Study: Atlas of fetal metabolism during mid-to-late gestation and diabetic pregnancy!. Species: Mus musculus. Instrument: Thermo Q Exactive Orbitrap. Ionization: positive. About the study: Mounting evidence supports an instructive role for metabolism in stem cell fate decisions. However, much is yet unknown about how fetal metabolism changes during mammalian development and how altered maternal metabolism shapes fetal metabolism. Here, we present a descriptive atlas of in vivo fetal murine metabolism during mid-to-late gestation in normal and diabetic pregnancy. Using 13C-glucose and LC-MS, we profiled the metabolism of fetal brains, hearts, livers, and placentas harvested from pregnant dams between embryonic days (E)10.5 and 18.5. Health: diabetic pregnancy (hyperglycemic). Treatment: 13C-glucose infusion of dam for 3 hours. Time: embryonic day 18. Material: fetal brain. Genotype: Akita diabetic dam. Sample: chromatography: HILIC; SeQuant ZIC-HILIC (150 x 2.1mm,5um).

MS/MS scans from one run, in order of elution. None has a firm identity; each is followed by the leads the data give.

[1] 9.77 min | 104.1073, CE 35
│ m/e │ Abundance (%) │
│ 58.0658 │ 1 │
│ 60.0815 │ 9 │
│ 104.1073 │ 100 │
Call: Best ion formula, uncertain: C5H14NO+. Confidence 0.70.
Annotated peaks: 104.1073 = C5H14NO+ precursor; 60.0815 = C3H10N+ (C2H4O lost); 58.0658 = C3H8N+ (C2H6O lost)

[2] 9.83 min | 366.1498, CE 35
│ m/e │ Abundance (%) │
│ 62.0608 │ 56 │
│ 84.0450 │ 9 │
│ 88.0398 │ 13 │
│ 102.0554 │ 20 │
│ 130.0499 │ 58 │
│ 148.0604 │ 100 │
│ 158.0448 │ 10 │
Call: Low-mass fragments fit 130.0499 C5H8NO3+, 102.0554 C4H8NO2+, 88.0398 C3H6NO2+, 84.0450 C4H6NO+, 62.0608 C2H8NO+. Formula: undetermined. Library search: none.

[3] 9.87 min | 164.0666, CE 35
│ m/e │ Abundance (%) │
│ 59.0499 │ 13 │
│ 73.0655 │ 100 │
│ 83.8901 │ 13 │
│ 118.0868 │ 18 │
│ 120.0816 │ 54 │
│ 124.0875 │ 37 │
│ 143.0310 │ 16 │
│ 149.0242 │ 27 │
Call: Formula: undetermined. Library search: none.

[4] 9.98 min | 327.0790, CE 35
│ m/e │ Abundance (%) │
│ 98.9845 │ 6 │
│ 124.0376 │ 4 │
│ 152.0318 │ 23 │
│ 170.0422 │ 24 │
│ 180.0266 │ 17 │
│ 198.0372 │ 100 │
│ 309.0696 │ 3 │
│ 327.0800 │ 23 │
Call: [M+Na]+ of C11H16N2O8; probably spaglumic acid, CC(=O)NC(CC(=O)O)C(=O)NC(CCC(=O)O)C(=O)O or a near isomer. Class: Carboxylic acids and derivatives. Confidence 0.83.
Annotated peaks: 327.0800 = C11H16N2NaO8+ precursor; 198.0372 = C6H9NNaO5+; 180.0266 = C6H7NNaO4+; 170.0422 = C5H9NNaO4+; 152.0318 = C5H7NNaO3+
Ranked candidates for C11H16N2O8 [M+Na]+: 0.83 spaglumic acid, CC(=O)NC(CC(=O)O)C(=O)NC(CCC(=O)O)C(=O)O; 0.09 CC(=O)NC(CC(=O)NC(CCC(=O)O)C(=O)O)C(=O)O; 0.08 not listed

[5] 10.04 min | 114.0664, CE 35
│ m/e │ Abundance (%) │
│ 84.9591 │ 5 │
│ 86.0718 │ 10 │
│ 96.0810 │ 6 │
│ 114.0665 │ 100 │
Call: Best ion formula, uncertain: C4H8N3O+.

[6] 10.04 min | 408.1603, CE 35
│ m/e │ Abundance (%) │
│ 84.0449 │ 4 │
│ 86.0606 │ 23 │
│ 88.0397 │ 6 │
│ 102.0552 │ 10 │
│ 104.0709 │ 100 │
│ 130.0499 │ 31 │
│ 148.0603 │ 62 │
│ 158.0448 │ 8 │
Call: Best ion formula, uncertain: C15H26N3O10+. This ion alone may not settle the call. Confidence 0.80.
Annotated peaks: 158.0448 = C6H8NO4+; 148.0603 = C5H10NO4+; 130.0499 = C5H8NO3+; 104.0709 = C4H10NO2+; 102.0552 = C4H8NO2+; 88.0397 = C3H6NO2+; 86.0606 = C4H8NO+; 84.0449 = C4H6NO+

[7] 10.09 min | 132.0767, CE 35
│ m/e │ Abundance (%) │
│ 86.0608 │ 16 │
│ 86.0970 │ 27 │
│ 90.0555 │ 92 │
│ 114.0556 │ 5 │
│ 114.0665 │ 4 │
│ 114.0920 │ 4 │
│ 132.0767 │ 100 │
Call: Tentatively Creatine, CN(CC(=O)O)C(=N)N (C4H9N3O2, [M+H]+). Class: Carboxylic acids and derivatives. Confidence 0.68.
Annotated peaks: 132.0767 = C4H10N3O2+ precursor; 114.0665 = C4H8N3O+ (H2O lost); 90.0555 = C3H8NO2+ (CH2N2 lost)
Ranked candidates for C4H9N3O2 [M+H]+: 0.68 Creatine, CN(CC(=O)O)C(=N)N; 0.32 not listed

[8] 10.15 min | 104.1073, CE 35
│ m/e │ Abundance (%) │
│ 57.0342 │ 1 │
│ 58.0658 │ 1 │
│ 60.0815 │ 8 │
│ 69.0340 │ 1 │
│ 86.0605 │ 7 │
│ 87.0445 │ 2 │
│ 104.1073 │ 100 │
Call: Likely Choline, C[N+](C)(C)CCO (C5H14NO, [M]+). Class: Organonitrogen compounds. Confidence 0.89. The spectrum may be mixed.
Annotated peaks: 104.1073 = C5H14NO+ precursor; 60.0815 = C3H10N+ protonated trimethylamine; 58.0658 = C3H8N+ dimethyliminium; 57.0342 = C3H5O+ (C2H9N lost)
Ranked candidates for C5H14NO [M]+: 0.89 Choline, C[N+](C)(C)CCO; 0.11 not listed

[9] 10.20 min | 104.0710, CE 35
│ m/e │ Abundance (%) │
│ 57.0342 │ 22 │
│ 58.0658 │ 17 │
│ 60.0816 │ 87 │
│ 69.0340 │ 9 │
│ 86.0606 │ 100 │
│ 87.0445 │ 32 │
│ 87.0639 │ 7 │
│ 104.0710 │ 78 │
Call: Likely 3-aminoisobutanoic acid, CC(CN)C(=O)O (C4H9NO2, [M+H]+). Confidence 0.72.
Annotated peaks: 104.0710 = C4H10NO2+ precursor; 87.0445 = C4H7O2+ (NH3 lost); 86.0606 = C4H8NO+ (H2O lost); 69.0340 = C4H5O+ (H2O + NH3 lost); 60.0816 = C3H10N+ (CO2 lost); 58.0658 = C3H8N+ (CH2O2 lost); 57.0342 = C3H5O+ (CH5NO lost)
Ranked candidates for C4H9NO2 [M+H]+: 0.72 3-aminoisobutanoic acid, CC(CN)C(=O)O; 0.28 not listed

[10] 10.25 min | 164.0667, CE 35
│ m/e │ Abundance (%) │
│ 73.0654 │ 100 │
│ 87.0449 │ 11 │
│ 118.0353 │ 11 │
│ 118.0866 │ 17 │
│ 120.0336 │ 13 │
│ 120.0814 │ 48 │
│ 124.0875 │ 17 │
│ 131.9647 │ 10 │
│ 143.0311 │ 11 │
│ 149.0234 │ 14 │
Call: Formula: undetermined. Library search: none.

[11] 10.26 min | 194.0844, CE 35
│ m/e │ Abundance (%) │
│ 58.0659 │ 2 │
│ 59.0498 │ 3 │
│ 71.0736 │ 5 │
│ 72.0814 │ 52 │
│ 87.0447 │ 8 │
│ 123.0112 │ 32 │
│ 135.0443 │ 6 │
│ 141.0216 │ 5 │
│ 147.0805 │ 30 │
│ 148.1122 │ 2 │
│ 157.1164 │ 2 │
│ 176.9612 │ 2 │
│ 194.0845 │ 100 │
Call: Best ion formula, uncertain: C7H16NO3S+. Confidence 0.77.
Annotated peaks: 194.0845 = C7H16NO3S+ precursor; 123.0112 = C3H7O3S+ (C4H9N lost); 87.0447 = C4H7O2+; 72.0814 = C4H10N+; 59.0498 = C3H7O+

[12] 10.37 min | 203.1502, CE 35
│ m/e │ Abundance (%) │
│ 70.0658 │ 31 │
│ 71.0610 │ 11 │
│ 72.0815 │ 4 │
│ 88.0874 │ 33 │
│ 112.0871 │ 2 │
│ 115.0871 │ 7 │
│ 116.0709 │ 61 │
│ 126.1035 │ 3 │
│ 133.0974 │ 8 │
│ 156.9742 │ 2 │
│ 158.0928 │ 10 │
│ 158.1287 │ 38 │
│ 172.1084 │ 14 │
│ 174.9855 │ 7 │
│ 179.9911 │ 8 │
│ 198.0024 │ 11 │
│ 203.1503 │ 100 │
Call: Tentatively Symmetric dimethylarginine, CN=C(NC)NCCCC(N)C(=O)O (C8H18N4O2, [M+H]+). Confidence 0.52.
Annotated peaks: 203.1503 = C8H19N4O2+ precursor; 172.1084 = C7H14N3O2+ (CH5N lost); 158.1287 = C7H16N3O+ (CH3NO lost); 158.0928 = C6H12N3O2+ (C2H7N lost); 133.0974 = C5H13N2O2+ (C3H6N2 lost); 126.1035 = C6H12N3+ (C2H7NO2 lost); 116.0709 = C5H10NO2+ (C3H9N3 lost); 115.0871 = C5H11N2O+ (C3H8N2O lost); 88.0874 = C3H10N3+; 72.0815 = C4H10N+; 71.0610 = C3H7N2+; 70.0658 = C4H8N+
Ranked candidates for C8H18N4O2 [M+H]+: 0.52 Symmetric dimethylarginine, CN=C(NC)NCCCC(N)C(=O)O; 0.12 N,N-dimethylarginine, [H]N=C(NCCCC(N)C(=O)O)N(C)C; 0.36 not listed

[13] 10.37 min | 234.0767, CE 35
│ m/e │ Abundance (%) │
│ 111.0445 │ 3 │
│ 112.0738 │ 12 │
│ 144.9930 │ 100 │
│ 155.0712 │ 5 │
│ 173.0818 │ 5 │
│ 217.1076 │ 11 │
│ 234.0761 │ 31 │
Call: Tentatively C[N+](C)(CCO)CCCS(=O)(=O)[O-] (C7H17NO4S, [M+Na]+). Class: Organic sulfonic acids and derivatives. Confidence 0.59.
Annotated peaks: 234.0761 = C7H17NNaO4S+ precursor; 144.9930 = C3H6NaO3S+ (C4H11NO lost); 112.0738 = C4H11NNaO+
Ranked candidates for C7H17NO4S [M+Na]+: 0.59 C[N+](C)(CCO)CCCS(=O)(=O)[O-]; 0.41 not listed

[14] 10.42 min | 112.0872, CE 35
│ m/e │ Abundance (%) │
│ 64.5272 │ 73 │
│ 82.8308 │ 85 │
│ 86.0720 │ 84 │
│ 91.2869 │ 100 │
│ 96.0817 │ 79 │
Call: Composition C5H10N3+; not identified further. A better scan would help confirm this. Much of the strong signal is not assigned to this ion.

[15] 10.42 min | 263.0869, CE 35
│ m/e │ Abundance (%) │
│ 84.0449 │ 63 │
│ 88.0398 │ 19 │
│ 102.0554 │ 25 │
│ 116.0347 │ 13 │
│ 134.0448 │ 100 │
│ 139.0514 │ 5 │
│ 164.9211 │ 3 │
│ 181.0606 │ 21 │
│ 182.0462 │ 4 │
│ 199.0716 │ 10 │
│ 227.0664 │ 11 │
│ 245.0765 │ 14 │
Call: [M+H]+ of C9H14N2O7; probably NC(CCC(=O)O)C(=O)NC(CC(=O)O)C(=O)O or a near isomer. Class: Carboxylic acids and derivatives. Confidence 0.70.
Annotated peaks: 245.0765 = C9H13N2O6+ (H2O lost); 227.0664 = C9H11N2O5+ (2 H2O lost); 199.0716 = C8H11N2O4+ (CH2O2 + H2O lost); 181.0606 = C8H9N2O3+ (CH6O4 lost); 134.0448 = C4H8NO4+; 116.0347 = C4H6NO3+; 102.0554 = C4H8NO2+; 88.0398 = C3H6NO2+; 84.0449 = C4H6NO+
Ranked candidates for C9H14N2O7 [M+H]+: 0.70 NC(CCC(=O)O)C(=O)NC(CC(=O)O)C(=O)O; 0.07 Glutamylaspartate, NC(CCC(=O)NC(CC(=O)O)C(=O)O)C(=O)O; 0.23 not listed

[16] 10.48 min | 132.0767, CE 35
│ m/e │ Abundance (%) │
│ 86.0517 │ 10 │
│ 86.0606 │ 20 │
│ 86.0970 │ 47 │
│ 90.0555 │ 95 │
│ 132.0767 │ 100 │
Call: Tentatively Creatine, CN(CC(=O)O)C(=N)N (C4H9N3O2, [M+H]+). Class: Carboxylic acids and derivatives. Confidence 0.67.
Annotated peaks: 132.0767 = C4H10N3O2+ precursor; 90.0555 = C3H8NO2+ (CH2N2 lost)
Ranked candidates for C4H9N3O2 [M+H]+: 0.67 Creatine, CN(CC(=O)O)C(=N)N; 0.33 not listed

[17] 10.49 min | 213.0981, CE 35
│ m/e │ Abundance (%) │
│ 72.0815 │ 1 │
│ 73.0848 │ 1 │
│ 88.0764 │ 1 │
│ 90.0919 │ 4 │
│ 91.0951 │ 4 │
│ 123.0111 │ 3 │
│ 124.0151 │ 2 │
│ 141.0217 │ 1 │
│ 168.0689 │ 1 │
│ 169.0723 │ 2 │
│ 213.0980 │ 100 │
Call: Composition C7H18NO4S+; not identified further. Class: Organic sulfonic acids and derivatives. The selected precursor is its M+1 isotope peak. Confidence 0.98.

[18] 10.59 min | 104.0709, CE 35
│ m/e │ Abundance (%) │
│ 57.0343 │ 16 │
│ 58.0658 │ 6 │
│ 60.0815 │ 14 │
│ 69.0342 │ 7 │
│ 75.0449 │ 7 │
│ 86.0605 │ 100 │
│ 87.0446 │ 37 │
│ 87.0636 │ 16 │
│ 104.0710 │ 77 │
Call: Tentatively 3-aminoisobutanoic acid, CC(CN)C(=O)O or a related isomer (C4H9NO2, [M+H]+). Confidence 0.54.
Annotated peaks: 104.0710 = C4H10NO2+ precursor; 87.0446 = C4H7O2+ (NH3 lost); 86.0605 = C4H8NO+ (H2O lost); 75.0449 = C3H7O2+ (CH3N lost); 69.0342 = C4H5O+ (H2O + NH3 lost); 60.0815 = C3H10N+ (CO2 lost); 58.0658 = C3H8N+ (CH2O2 lost); 57.0343 = C3H5O+ (CH5NO lost)
Ranked candidates for C4H9NO2 [M+H]+: 0.48 3-aminoisobutanoic acid, CC(CN)C(=O)O; 0.52 not listed

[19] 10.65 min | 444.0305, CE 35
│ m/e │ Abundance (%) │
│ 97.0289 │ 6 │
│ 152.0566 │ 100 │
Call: Likely Guanosine diphosphate, Nc1nc(=O)c2ncn(C3OC(COP(=O)(O)OP(=O)(O)O)C(O)C3O)c2[nH]1 (C10H15N5O11P2, [M+H]+). Class: Purine nucleotides. Confidence 0.74.
Annotated peaks: 152.0566 = C5H6N5O+ protonated guanine; 97.0289 = C5H5O2+
Ranked candidates for C10H15N5O11P2 [M+H]+: 0.74 Guanosine diphosphate, Nc1nc(=O)c2ncn(C3OC(COP(=O)(O)OP(=O)(O)O)C(O)C3O)c2[nH]1; 0.26 not listed

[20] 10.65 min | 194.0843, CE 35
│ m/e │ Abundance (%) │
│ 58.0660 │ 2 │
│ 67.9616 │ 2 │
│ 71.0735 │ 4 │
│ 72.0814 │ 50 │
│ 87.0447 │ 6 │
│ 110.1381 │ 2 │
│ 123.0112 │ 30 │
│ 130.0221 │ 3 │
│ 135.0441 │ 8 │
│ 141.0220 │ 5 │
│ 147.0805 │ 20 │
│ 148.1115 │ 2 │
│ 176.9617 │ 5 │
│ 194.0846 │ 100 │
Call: Best ion formula, uncertain: C7H16NO3S+. Confidence 0.77.
Annotated peaks: 194.0846 = C7H16NO3S+ precursor; 123.0112 = C3H7O3S+ (C4H9N lost); 87.0447 = C4H7O2+; 72.0814 = C4H10N+

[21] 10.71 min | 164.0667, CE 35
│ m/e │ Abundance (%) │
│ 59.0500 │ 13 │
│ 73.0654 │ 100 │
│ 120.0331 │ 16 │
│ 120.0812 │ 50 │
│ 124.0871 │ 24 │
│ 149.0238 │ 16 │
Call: Formula: undetermined. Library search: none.

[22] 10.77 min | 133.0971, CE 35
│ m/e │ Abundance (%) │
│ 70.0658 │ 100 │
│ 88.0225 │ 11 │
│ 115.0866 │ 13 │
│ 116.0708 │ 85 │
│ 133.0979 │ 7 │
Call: Likely Ornithine, NCCCC(N)C(=O)O (C5H12N2O2, [M+H]+). Class: Carboxylic acids and derivatives. Confidence 0.83.
Annotated peaks: 133.0979 = C5H13N2O2+ precursor; 116.0708 = C5H10NO2+ (NH3 lost); 115.0866 = C5H11N2O+ (H2O lost); 70.0658 = C4H8N+ (CH5NO2 lost)
Ranked candidates for C5H12N2O2 [M+H]+: 0.83 Ornithine, NCCCC(N)C(=O)O; 0.17 not listed

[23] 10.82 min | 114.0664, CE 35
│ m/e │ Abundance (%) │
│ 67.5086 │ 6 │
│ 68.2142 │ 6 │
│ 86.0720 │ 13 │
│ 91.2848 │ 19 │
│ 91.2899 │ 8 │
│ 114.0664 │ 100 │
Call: Composition C4H8N3O+; not identified further. A better scan would help confirm this.

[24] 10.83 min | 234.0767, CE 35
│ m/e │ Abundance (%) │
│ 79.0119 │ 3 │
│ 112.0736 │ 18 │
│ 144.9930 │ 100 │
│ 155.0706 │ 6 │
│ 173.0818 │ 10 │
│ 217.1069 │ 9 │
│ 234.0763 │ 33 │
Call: Tentatively C[N+](C)(CCO)CCCS(=O)(=O)[O-] (C7H17NO4S, [M+Na]+). Confidence 0.59.
Annotated peaks: 234.0763 = C7H17NNaO4S+ precursor; 144.9930 = C3H6NaO3S+ (C4H11NO lost); 112.0736 = C4H11NNaO+
Ranked candidates for C7H17NO4S [M+Na]+: 0.59 C[N+](C)(CCO)CCCS(=O)(=O)[O-]; 0.41 not listed

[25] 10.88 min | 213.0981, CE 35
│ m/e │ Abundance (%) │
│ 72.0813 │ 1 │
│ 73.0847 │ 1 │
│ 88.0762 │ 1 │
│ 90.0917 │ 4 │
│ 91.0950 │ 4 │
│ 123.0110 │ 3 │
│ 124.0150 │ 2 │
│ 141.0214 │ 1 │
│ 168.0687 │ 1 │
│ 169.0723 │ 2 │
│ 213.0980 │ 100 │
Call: Composition C7H18NO4S+; not identified further. The selected precursor is its M+1 isotope peak. Confidence 0.98.
